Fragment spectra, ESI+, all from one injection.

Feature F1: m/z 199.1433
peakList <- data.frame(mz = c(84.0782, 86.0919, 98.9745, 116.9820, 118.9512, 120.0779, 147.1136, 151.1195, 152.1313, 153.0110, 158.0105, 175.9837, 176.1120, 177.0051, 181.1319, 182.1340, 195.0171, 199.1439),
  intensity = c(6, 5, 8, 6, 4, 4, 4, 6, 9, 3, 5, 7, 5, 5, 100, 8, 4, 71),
  assignment = c(NA, NA, NA, NA, NA, NA, NA, NA, NA, NA, NA, NA, NA, NA, "C10H17N2O+ (loss of H2O)", NA, NA, "precursor"))
Annotation: Likely formula C10H18N2O2 ([M+H]+, ion C10H19N2O2+). It comes off at 1.6 min.

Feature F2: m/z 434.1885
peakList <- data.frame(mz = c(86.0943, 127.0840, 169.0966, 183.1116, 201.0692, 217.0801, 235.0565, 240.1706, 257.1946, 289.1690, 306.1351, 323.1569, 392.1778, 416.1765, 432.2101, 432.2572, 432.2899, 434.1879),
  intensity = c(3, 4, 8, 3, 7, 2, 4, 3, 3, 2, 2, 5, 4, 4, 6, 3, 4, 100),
  assignment = c(NA, NA, "C8H13N2O2+", "C9H15N2O2+", NA, "C6H11N5O4+•", NA, "C12H22N3O2+", NA, "C12H25N4O2S+", NA, "C12H27N4O2S2+", "C15H30N5O3S2+ (loss of C2H2O)", "C17H30N5O3S2+ (loss of H2O)", NA, NA, NA, "precursor"))
Annotation: Likely formula C17H31N5O4S2 ([M+H]+, ion C17H32N5O4S2+). A better scan would help confirm this. It comes off at 1.6 min.

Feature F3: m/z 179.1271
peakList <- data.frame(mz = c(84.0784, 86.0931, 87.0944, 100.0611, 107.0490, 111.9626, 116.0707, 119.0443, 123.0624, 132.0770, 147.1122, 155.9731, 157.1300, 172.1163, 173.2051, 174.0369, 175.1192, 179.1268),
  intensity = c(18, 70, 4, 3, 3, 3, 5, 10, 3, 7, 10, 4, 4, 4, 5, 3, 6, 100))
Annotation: Small ions: 147.1122 C6H15N2O2+. It comes off at 1.6 min.

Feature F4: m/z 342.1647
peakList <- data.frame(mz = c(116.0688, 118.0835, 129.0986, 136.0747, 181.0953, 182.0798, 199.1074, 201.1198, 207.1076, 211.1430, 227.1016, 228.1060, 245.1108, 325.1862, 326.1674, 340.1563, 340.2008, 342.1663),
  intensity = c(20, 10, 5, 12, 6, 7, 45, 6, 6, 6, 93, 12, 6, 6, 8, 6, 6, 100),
  assignment = c(NA, NA, NA, "C8H10NO+", NA, "C9H12NO3+", "C9H15N2O3+", NA, NA, "C11H19N2O2+", "C10H15N2O4+", NA, NA, NA, NA, NA, NA, "precursor"))
Annotation: Likely formula C15H23N3O6 ([M+H]+, ion C15H24N3O6+). A better scan would help confirm this. It comes off at 1.6 min.

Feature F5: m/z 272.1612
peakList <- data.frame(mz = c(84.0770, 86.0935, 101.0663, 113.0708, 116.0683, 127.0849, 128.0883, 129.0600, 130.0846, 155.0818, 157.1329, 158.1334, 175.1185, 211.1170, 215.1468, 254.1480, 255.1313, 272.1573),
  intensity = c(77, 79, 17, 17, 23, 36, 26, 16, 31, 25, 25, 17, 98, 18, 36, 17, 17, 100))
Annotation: Best ion formula, uncertain: C12H22N3O4+. A better scan would help confirm this. It comes off at 1.6 min.

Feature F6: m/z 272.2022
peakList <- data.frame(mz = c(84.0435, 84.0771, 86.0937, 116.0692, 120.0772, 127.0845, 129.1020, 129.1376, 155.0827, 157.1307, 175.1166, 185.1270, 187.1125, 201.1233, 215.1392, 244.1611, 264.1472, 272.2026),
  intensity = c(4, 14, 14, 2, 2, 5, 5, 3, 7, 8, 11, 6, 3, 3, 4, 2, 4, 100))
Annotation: Small ions: 84.0435 C4H6NO+. Commonly read as 84.0435 (glutamate or glutamine fragment), though other structures fit. It comes off at 1.6 min.

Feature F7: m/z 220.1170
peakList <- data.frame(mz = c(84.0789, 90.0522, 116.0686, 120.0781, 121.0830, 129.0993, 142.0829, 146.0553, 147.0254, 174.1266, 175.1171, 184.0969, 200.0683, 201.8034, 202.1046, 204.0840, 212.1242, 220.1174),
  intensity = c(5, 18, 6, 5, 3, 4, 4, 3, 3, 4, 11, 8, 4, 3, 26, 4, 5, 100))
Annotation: Best ion formula, uncertain: C9H18NO5+. It comes off at 1.7 min.

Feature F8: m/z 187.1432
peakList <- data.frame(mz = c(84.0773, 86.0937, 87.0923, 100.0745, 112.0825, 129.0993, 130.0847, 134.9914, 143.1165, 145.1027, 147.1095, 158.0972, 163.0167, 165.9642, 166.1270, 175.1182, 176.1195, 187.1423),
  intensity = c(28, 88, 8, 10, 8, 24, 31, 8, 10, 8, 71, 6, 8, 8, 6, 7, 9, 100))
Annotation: The ion is C9H19N2O2+. A better scan would help confirm this. Much of the strong signal is not assigned to this ion. It comes off at 1.7 min.

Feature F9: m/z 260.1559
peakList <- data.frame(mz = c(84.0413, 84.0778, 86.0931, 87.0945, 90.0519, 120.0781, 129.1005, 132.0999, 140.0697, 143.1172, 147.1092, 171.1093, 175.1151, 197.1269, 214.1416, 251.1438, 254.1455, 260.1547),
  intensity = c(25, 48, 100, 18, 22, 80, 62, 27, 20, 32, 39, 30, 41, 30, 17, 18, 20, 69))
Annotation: Unknown. It comes off at 1.7 min.

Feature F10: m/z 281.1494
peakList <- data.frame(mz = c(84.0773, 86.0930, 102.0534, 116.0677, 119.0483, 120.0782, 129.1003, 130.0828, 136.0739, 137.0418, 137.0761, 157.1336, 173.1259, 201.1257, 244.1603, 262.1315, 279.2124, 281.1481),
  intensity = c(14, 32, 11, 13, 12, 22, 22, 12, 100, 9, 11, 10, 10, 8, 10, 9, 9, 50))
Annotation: The ion is C14H21N2O4+. It comes off at 1.7 min.

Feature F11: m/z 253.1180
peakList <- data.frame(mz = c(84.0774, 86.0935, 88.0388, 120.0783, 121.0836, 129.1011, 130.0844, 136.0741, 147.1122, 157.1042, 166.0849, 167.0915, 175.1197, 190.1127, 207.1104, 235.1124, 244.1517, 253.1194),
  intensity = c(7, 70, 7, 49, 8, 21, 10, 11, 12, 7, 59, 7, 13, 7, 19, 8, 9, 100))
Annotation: Small ions: 147.1122 C6H15N2O2+, 88.0388 C3H6NO2+. It comes off at 1.8 min.

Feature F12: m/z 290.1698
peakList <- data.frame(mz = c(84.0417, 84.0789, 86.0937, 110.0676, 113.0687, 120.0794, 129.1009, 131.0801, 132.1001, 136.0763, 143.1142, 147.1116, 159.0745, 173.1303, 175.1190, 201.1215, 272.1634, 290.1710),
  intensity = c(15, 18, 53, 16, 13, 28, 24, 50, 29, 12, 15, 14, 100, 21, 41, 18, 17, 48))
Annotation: The ion is C12H24N3O5+. A better scan would help confirm this. It comes off at 1.8 min.

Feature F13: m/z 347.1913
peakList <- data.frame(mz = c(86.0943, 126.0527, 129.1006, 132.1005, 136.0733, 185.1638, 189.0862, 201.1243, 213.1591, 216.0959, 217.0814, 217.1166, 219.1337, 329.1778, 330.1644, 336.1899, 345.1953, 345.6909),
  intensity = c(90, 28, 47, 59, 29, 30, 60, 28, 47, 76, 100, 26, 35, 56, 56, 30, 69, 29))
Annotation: Neutral losses: NH3 to 330.1644. It comes off at 1.8 min.

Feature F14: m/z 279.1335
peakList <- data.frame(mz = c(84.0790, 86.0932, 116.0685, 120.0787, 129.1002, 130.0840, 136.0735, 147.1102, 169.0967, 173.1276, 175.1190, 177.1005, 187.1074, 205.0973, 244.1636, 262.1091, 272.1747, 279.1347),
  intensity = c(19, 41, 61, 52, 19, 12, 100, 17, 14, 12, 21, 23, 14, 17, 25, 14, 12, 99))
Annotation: The ion is C14H19N2O4+. A better scan would help confirm this. It comes off at 1.9 min.

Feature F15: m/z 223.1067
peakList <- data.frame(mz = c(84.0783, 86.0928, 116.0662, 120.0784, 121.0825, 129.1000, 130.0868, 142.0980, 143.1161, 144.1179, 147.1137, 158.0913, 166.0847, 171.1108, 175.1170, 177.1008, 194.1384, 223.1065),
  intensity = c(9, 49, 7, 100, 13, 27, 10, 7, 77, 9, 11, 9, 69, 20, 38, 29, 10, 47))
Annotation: The ion is C11H15N2O3+. A better scan would help confirm this. It comes off at 1.9 min.

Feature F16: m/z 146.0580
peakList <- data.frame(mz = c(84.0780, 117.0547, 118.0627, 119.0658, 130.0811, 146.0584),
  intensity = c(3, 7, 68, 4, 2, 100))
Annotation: Neutral losses: CO to 118.0627. Small ions: 117.0547 C5H9O3+. It comes off at 1.9 min.

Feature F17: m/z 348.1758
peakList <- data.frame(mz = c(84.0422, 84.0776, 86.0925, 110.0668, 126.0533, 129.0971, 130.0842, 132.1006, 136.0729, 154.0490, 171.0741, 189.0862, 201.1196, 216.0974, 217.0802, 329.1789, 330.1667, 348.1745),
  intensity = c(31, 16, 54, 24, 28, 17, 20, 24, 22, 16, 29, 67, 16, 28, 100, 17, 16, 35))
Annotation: Best ion formula, uncertain: C14H26N3O7+. A better scan would help confirm this. It comes off at 1.9 min.

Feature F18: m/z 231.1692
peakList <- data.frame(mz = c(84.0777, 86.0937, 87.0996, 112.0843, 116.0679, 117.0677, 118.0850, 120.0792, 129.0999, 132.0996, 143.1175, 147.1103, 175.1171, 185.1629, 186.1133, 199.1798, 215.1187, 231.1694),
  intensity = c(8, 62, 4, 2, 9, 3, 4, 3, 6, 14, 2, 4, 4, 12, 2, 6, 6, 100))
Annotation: The ion is C11H23N2O3+. A better scan would help confirm this. It comes off at 1.9 min.

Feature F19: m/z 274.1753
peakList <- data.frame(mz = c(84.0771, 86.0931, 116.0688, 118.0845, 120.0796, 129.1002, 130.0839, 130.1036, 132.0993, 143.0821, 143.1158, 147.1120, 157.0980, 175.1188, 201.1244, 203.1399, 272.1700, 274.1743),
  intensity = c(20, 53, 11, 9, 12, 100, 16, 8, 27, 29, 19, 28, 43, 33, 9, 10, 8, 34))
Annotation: The ion is C12H24N3O4+. A better scan would help confirm this. It comes off at 1.9 min.

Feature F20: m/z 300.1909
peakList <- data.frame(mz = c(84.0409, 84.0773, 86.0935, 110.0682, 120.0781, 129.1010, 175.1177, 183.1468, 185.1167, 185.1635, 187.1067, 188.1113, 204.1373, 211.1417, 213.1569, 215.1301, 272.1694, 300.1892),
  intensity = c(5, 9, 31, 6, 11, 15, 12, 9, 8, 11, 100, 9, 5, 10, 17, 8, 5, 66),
  assignment = c(NA, NA, NA, NA, NA, "C6H13N2O+", NA, NA, "C10H17O3+", "C10H21N2O+", "C8H15N2O3+", NA, "C13H18NO+ (loss of CH8N2O3)", NA, NA, NA, NA, "precursor"))
Annotation: Likely formula C14H25N3O4 ([M+H]+, ion C14H26N3O4+). A better scan would help confirm this. It comes off at 1.9 min.
Ranked candidates for C14H25N3O4 [M+H]+: 10% Ala-Pro-Ile, CCC(C)C(NC(=O)C1CCCN1C(=O)C(C)N)C(=O)O | 6% Ala-Pro-Leu, CC(C)CC(NC(=O)C1CCCN1C(=O)C(C)N)C(=O)O | 4% Ile-Pro-Ala, CCC(C)C(N)C(=O)N1CCCC1C(=O)NC(C)C(=O)O | 80% other

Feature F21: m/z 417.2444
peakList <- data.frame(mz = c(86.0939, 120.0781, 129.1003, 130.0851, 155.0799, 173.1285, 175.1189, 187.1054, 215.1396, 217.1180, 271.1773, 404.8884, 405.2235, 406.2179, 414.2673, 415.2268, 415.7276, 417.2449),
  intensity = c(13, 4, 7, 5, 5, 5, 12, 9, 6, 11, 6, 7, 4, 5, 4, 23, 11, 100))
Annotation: Best ion formula, uncertain: C17H33N6O6+. A better scan would help confirm this. It comes off at 1.9 min.

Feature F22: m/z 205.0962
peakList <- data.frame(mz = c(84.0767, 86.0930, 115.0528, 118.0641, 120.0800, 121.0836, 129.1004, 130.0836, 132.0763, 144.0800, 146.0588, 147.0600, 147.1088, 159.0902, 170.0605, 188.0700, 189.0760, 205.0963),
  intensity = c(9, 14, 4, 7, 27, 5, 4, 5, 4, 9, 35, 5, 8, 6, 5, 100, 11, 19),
  assignment = c(NA, NA, NA, "C8H8N+ (loss of C3H5NO2)", "C8H10N+ (loss of C3H3NO2)", NA, NA, NA, NA, "C10H10N+ (loss of CH3NO2)", "C9H8NO+ (loss of C2H5NO)", NA, NA, "C10H11N2+ tryptophan immonium", NA, "C11H10NO2+ (loss of NH3)", NA, "precursor"))
Annotation: [M+H]+ of C11H12N2O2, probably Tryptophan, NC(Cc1c[nH]c2ccccc12)C(=O)O. A better scan would help confirm this. It comes off at 2.0 min.
Ranked candidates for C11H12N2O2 [M+H]+: 80% Tryptophan, NC(Cc1c[nH]c2ccccc12)C(=O)O | 20% other

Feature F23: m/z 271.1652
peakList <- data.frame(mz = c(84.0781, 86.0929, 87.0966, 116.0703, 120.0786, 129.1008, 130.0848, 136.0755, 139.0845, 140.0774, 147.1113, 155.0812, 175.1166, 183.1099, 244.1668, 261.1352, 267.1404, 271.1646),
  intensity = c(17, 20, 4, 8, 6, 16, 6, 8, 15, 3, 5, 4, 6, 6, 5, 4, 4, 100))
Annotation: Best ion formula, uncertain: C13H23N2O4+. This ion alone may not settle the call. It comes off at 2.0 min.

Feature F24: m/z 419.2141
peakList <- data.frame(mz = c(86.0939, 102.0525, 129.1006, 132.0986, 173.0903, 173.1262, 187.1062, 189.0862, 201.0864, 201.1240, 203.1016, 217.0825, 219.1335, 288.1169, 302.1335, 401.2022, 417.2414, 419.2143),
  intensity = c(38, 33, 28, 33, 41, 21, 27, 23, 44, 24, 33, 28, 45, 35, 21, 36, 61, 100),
  assignment = c(NA, NA, NA, NA, NA, NA, "C8H15N2O3+", "C7H13N2O4+", "C8H13N2O4+", NA, "C8H15N2O4+", "C11H11N3O2+•", "C9H19N2O4+", "C11H18N3O6+", "C12H20N3O6+", "C17H29N4O7+ (loss of H2O)", NA, "precursor"))
Annotation: Likely formula C17H30N4O8 ([M+H]+, ion C17H31N4O8+). It comes off at 2.0 min.

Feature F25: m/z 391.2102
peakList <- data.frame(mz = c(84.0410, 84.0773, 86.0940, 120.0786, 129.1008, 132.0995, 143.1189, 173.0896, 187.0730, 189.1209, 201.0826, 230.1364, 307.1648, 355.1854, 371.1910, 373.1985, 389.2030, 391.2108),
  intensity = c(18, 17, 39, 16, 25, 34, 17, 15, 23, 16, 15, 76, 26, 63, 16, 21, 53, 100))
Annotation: Neutral losses: H2O to 373.1985. It comes off at 2.0 min.

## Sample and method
Source: Mus musculus
Acquired on: maXis
Preparation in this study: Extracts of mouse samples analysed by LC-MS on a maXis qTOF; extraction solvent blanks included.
Model: MUP-uPA
Genotype: Iga knockout
Project: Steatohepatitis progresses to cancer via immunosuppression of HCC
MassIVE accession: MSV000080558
